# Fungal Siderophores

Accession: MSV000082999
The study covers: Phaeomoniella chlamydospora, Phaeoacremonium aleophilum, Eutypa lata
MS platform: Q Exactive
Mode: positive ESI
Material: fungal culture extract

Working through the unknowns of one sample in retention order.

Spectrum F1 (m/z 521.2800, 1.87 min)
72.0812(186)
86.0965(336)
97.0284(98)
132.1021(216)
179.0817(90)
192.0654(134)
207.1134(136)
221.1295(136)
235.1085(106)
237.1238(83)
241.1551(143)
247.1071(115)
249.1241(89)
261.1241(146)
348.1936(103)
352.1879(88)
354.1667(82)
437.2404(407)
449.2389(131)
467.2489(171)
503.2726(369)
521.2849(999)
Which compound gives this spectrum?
Neutral losses: 3 H2O to 467.2489. By mass alone: 132.1021 C6H14NO2+, 97.0284 C5H5O2+, 86.0965 C5H12N+, 72.0812 C4H10N+. Possible markers: 86.0965 (leucine or isoleucine immonium).

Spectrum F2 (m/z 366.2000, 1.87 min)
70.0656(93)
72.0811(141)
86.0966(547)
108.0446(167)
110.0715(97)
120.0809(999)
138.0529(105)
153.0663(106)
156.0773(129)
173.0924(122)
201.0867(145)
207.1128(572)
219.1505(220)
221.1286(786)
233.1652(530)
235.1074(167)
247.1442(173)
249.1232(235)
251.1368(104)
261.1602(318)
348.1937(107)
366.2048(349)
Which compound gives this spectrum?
By mass alone: 173.0924 C7H13N2O3+, 156.0773 C6H10N3O2+, 153.0663 C7H9N2O2+, 120.0809 C8H10N+, 110.0715 C5H8N3+, 108.0446 C6H6NO+, 86.0966 C5H12N+, 72.0811 C4H10N+, 70.0656 C4H8N+. Possible markers: 120.0809 (phenylalanine immonium), 86.0966 (leucine or isoleucine immonium).

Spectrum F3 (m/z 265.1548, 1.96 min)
55.0548(49) C4H7+
72.0812(999) C4H10N+ (C10H11NO3 lost)
120.0810(102) C8H10N+ (C6H11NO3 lost)
166.0865(175) C9H12NO2+ (C5H9NO lost)
265.1544(57) precursor
Identity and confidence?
Likely Valylphenylalanine, CC(C)C(N)C(=O)NC(Cc1ccccc1)C(=O)O or a close isomer (C14H20N2O3, [M+H]+). Class: Carboxylic acids and derivatives.
Structure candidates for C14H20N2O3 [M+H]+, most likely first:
Valylphenylalanine, CC(C)C(N)C(=O)NC(Cc1ccccc1)C(=O)O (0.77)
something else (0.23)

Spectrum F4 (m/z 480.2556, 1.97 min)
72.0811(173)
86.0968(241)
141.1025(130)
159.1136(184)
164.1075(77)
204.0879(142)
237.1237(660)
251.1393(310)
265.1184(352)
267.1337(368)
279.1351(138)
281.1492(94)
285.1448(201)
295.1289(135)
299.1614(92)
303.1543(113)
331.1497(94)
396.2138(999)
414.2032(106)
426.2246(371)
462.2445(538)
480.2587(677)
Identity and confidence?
Neutral losses: H2O to 462.2445, 3 H2O to 426.2246. By mass alone: 164.1075 C10H14NO+, 159.1136 C7H15N2O2+, 141.1025 C7H13N2O+, 86.0968 C5H12N+, 72.0811 C4H10N+. Possible markers: 86.0968 (leucine or isoleucine immonium).

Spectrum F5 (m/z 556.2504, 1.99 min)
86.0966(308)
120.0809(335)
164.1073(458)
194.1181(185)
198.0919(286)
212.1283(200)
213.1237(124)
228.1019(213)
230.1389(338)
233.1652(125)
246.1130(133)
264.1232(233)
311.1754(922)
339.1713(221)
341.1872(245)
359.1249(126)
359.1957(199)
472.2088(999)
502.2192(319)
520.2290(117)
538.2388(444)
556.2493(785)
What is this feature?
Neutral losses: H2O to 538.2388, 2 H2O to 520.2290, 3 H2O to 502.2192. By mass alone: 164.1073 C10H14NO+, 120.0809 C8H10N+, 86.0966 C5H12N+. Possible markers: 120.0809 (phenylalanine immonium), 86.0966 (leucine or isoleucine immonium).

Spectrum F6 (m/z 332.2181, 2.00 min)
70.0655(59) C4H8N+
72.0812(143) C4H10N+
74.0605(68) C3H8NO+
86.0967(96) C5H12N+
101.0711(171) C4H9N2O+
173.1287(999) C8H17N2O2+ (C7H13NO3 lost)
187.1444(224) C9H19N2O2+ (C6H11NO3 lost)
201.1234(577) C9H17N2O3+ (C6H13NO2 lost)
215.1392(118) C10H19N2O3+ (C5H11NO2 lost)
What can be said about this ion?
C15H30N3O5+; most likely C15H29N3O5 as [M+H]+. No structure assigned.
Structure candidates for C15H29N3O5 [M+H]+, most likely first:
Thr-Val-Leu, CC(C)CC(NC(=O)C(NC(=O)C(N)C(C)O)C(C)C)C(=O)O (0.20)
Thr-Val-Ile, CCC(C)C(NC(=O)C(NC(=O)C(N)C(C)O)C(C)C)C(=O)O (0.14)
something else (0.66)

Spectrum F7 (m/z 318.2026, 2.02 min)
60.0450(64) C2H6NO+
70.0657(76) C4H8N+
72.0812(200) C4H10N+
86.0967(245) C5H12N+
87.0556(74) C3H7N2O+
110.0716(90) C5H8N3+
114.0914(85) C6H12NO+
116.0709(270) C5H10NO2+
159.1132(999) C7H15N2O2+ (C7H13NO3 lost)
173.1284(152) C8H17N2O2+ (C6H11NO3 lost)
187.1080(492) C8H15N2O3+ (C6H13NO2 lost)
201.1237(59) C9H17N2O3+ (C5H11NO2 lost)
205.0665(61)
318.2011(131) precursor
What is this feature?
[M+H]+ of C14H27N3O5; a weak lead is Ser-Val-Leu, CC(C)CC(NC(=O)C(NC(=O)C(N)CO)C(C)C)C(=O)O or something close to it. Class: Carboxylic acids and derivatives.
Structure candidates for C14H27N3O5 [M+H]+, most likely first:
Ser-Val-Ile, CCC(C)C(NC(=O)C(NC(=O)C(N)CO)C(C)C)C(=O)O (0.20)
Ser-Val-Leu, CC(C)CC(NC(=O)C(NC(=O)C(N)CO)C(C)C)C(=O)O (0.15)
Ser-Leu-Val, CC(C)CC(NC(=O)C(N)CO)C(=O)NC(C(=O)O)C(C)C (0.07)
something else (0.58)

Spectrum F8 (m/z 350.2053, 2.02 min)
70.0656(44) C4H8N+
138.0527(183) C5H9NNaO2+
140.0683(16) C5H11NNaO2+
150.0526(10) C6H9NNaO2+
154.0842(17) C6H13NNaO2+ (C10H16N2O2 lost)
253.1526(231) C11H22N2NaO3+ (C5H7NO lost)
350.2058(999) precursor
What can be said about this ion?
C16H29N3NaO4+; most likely C16H29N3O4 as [M+Na]+. No structure assigned. Class: Carboxylic acids and derivatives.
Structure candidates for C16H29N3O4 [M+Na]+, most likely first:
Val-Leu-Pro, CC(C)CC(NC(=O)C(N)C(C)C)C(=O)N1CCCC1C(=O)O (0.22)
Val-Ile-Pro, CCC(C)C(NC(=O)C(N)C(C)C)C(=O)N1CCCC1C(=O)O (0.14)
something else (0.64)

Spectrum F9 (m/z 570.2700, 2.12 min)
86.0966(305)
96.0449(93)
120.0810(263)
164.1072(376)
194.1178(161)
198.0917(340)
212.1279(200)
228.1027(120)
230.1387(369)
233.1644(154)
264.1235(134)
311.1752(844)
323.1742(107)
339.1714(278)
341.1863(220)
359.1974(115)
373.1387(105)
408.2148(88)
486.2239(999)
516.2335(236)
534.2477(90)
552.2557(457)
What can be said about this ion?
By mass alone: 164.1072 C10H14NO+, 120.0810 C8H10N+, 96.0449 C5H6NO+, 86.0966 C5H12N+. Possible markers: 120.0810 (phenylalanine immonium), 86.0966 (leucine or isoleucine immonium).

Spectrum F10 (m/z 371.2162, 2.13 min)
69.0702(45) C5H9+
81.0337(48) C5H5O+
86.0965(122) C5H12N+
96.0444(189) C5H6NO+
164.1071(425) C10H14NO+
168.1020(77) C9H14NO2+
194.1176(96) C11H16NO2+ (C7H15NO4 lost)
196.1332(219) C11H18NO2+ (C7H13NO4 lost)
210.1125(231) C11H16NO3+ (C7H15NO3 lost)
212.1281(183) C11H18NO3+ (C7H13NO3 lost)
258.1335(49) C12H20NO5+ (C6H11NO lost)
277.1908(60) C16H25N2O2+ (C2H6O4 lost)
305.1852(50)
323.1965(999) C17H27N2O4+ (CH4O2 lost)
325.2121(42) C17H29N2O4+ (CH2O2 lost)
335.1964(48) C18H27N2O4+ (2 H2O lost)
353.2072(336) C18H29N2O5+ (H2O lost)
371.2178(513) precursor
What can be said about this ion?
Best ion formula, uncertain: C18H31N2O6+.

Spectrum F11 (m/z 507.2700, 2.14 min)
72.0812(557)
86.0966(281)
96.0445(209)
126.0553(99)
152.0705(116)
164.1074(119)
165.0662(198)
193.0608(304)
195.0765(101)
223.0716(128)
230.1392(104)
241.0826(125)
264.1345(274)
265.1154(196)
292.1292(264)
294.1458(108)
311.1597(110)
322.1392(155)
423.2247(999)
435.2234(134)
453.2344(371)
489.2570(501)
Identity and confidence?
Tentative formulas, best first: C24H40N2NaO8+ 0.12. By mass alone: 164.1074 C10H14NO+, 126.0553 C6H8NO2+, 96.0445 C5H6NO+, 86.0966 C5H12N+, 72.0812 C4H10N+. Possible markers: 86.0966 (leucine or isoleucine immonium).

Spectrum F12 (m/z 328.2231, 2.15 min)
70.0655(999) C4H8N+
72.0812(78) C4H10N+
86.0966(215) C5H12N+
169.1337(52) C9H17N2O+ (C7H13NO3 lost)
183.1493(429) C10H19N2O+ (C6H11NO3 lost)
197.1284(71) C10H17N2O2+ (C6H13NO2 lost)
211.1442(327) C11H19N2O2+ (C5H11NO2 lost)
215.1394(679) C10H19N2O3+ (C6H11NO lost)
229.1549(331) C11H21N2O3+ (C5H9NO lost)
328.2232(570) precursor
What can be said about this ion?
[M+H]+ of C16H29N3O4; a weak lead is CCC(C)C(NC(=O)C1CCCN1C(=O)C(N)C(C)C)C(=O)O or something close to it.
Structure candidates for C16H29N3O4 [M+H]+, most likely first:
Ile-Pro-Val, CCC(C)C(N)C(=O)N1CCCC1C(=O)NC(C(=O)O)C(C)C (0.28)
Leu-Pro-Val, CC(C)CC(N)C(=O)N1CCCC1C(=O)NC(C(=O)O)C(C)C (0.10)
CCC(C)C(NC(=O)C1CCCN1C(=O)C(N)C(C)C)C(=O)O (0.03)
something else (0.59)

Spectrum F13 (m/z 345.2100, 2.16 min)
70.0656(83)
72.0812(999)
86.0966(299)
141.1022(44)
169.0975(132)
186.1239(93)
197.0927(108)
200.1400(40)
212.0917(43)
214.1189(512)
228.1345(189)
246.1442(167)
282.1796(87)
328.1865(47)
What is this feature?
By mass alone: 86.0966 C5H12N+, 72.0812 C4H10N+, 70.0656 C4H8N+. Possible markers: 86.0966 (leucine or isoleucine immonium).

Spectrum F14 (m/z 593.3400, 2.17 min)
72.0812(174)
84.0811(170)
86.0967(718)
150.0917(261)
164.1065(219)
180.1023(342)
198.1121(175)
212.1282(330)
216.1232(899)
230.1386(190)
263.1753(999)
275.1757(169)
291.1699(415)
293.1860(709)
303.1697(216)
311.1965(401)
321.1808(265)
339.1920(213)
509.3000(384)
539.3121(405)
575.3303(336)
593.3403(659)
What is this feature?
Tentative formulas, best first: C26H49N4O11+ 0.21. Neutral losses: H2O to 575.3303. By mass alone: 150.0917 C9H12NO+, 86.0967 C5H12N+, 84.0811 C5H10N+, 72.0812 C4H10N+. Possible markers: 86.0967 (leucine or isoleucine immonium), 84.0811 (lysine or pipecolate immonium).

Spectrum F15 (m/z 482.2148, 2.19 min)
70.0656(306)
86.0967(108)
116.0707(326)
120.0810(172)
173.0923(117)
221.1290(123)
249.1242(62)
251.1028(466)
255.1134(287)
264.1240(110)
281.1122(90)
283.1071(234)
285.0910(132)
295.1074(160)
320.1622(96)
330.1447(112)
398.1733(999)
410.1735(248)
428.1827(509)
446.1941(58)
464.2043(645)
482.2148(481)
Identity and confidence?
Tentative formulas, best first: C23H36N3O4S2+ 0.11. Neutral losses: H2O to 464.2043, 3 H2O to 428.1827. By mass alone: 173.0923 C7H13N2O3+, 120.0810 C8H10N+, 116.0707 C5H10NO2+, 86.0967 C5H12N+, 70.0656 C4H8N+. Possible markers: 120.0810 (phenylalanine immonium), 70.0656 (proline immonium).

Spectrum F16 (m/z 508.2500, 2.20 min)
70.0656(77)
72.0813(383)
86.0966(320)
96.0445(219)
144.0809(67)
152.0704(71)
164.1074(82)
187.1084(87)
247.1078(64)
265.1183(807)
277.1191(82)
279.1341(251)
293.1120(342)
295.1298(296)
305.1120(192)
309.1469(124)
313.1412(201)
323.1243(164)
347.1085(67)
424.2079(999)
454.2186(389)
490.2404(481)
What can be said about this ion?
Neutral losses: H2O to 490.2404, 3 H2O to 454.2186. By mass alone: 164.1074 C10H14NO+, 144.0809 C10H10N+, 96.0445 C5H6NO+, 86.0966 C5H12N+, 72.0813 C4H10N+, 70.0656 C4H8N+. Possible markers: 86.0966 (leucine or isoleucine immonium).

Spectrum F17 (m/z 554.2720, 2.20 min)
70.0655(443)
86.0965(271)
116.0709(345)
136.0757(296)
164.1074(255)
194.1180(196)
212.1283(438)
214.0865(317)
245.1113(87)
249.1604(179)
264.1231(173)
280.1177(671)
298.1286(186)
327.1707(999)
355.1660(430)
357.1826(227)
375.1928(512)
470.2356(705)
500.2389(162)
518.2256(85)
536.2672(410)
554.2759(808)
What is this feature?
Neutral losses: 3 H2O to 500.2389. By mass alone: 164.1074 C10H14NO+, 136.0757 C8H10NO+, 116.0709 C5H10NO2+, 86.0965 C5H12N+, 70.0655 C4H8N+. Possible markers: 136.0757 (tyrosine immonium), 86.0965 (leucine or isoleucine immonium), 70.0655 (proline immonium).

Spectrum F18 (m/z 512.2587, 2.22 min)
70.0656(175) C4H8N+
86.0966(118) C5H12N+
120.0809(119) C8H10N+
138.0538(62) C5H9NNaO2+
164.1068(76) C10H14NO+
198.0911(84) C13H12NO+
212.1285(84) C11H18NO3+
213.1223(78) C8H18N2NaO3+
230.1397(51) C11H20NO4+
235.1082(53) C12H15N2O3+
264.1235(94) C14H18NO4+
311.1756(277) C19H23N2O2+
339.1709(74) C20H23N2O3+ (C2H16NNaO6 lost)
341.1846(87) C17H27NO6+•
350.2044(100) C16H29N3NaO4+ (C6H10O5 lost)
359.1983(70) C20H27N2O4+ (C2H12NNaO5 lost)
392.2148(119) C18H31N3NaO5+ (C4H8O4 lost)
428.2231(294)
458.2321(120)
476.2450(75)
494.2535(117)
512.2604(999) precursor
Best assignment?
C22H39N3NaO9+; most likely C22H39N3O9 as [M+Na]+. No structure assigned. Class: Carboxylic acids and derivatives. This scan alone may not settle the call.

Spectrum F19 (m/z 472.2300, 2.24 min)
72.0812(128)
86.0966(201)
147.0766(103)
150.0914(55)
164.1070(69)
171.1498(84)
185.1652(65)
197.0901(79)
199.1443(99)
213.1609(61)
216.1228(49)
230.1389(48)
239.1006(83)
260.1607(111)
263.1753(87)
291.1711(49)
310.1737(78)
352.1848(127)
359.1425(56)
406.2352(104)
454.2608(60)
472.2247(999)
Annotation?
By mass alone: 171.1498 C9H19N2O+, 164.1070 C10H14NO+, 150.0914 C9H12NO+, 147.0766 C5H11N2O3+, 86.0966 C5H12N+, 72.0812 C4H10N+. Possible markers: 86.0966 (leucine or isoleucine immonium).

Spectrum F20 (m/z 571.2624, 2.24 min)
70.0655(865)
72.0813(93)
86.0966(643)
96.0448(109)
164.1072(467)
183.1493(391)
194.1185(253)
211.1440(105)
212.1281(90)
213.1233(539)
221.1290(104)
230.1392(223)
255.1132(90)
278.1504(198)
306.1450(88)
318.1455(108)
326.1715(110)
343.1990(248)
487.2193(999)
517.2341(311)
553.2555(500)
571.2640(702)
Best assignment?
Tentative formulas, best first: C25H39N4O11+ 0.44. By mass alone: 164.1072 C10H14NO+, 96.0448 C5H6NO+, 86.0966 C5H12N+, 72.0813 C4H10N+, 70.0655 C4H8N+. Possible markers: 86.0966 (leucine or isoleucine immonium), 70.0655 (proline immonium).

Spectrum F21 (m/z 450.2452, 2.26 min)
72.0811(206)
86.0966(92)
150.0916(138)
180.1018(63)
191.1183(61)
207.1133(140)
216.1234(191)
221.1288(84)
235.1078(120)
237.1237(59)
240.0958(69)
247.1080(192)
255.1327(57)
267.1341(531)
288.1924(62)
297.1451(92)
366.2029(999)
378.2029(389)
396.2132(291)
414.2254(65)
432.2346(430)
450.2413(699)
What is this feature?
Neutral losses: H2O to 432.2346, 3 H2O to 396.2132. By mass alone: 150.0916 C9H12NO+, 86.0966 C5H12N+, 72.0811 C4H10N+.

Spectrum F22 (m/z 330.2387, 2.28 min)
70.0656(45) C4H8N+
72.0811(429) C4H10N+
86.0967(782) C5H12N+
185.1651(999) C10H21N2O+ (C6H11NO3 lost)
213.1601(737) C11H21N2O2+ (C5H11NO2 lost)
231.1707(53) C11H23N2O3+ (C5H9NO lost)
289.1504(299)
330.2381(81) precursor
Which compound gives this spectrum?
[M+H]+ of C16H31N3O4; a weak lead is Ile-Val-Val, CCC(C)C(N)C(=O)NC(C(=O)NC(C(=O)O)C(C)C)C(C)C or something close to it. Class: Polypeptides.
Structure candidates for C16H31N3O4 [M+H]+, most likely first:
Ile-Val-Val, CCC(C)C(N)C(=O)NC(C(=O)NC(C(=O)O)C(C)C)C(C)C (0.22)
Leu-Val-Val, CC(C)CC(N)C(=O)NC(C(=O)NC(C(=O)O)C(C)C)C(C)C (0.19)
Val-Leu-Val, CC(C)CC(NC(=O)C(N)C(C)C)C(=O)NC(C(=O)O)C(C)C (0.03)
something else (0.56)
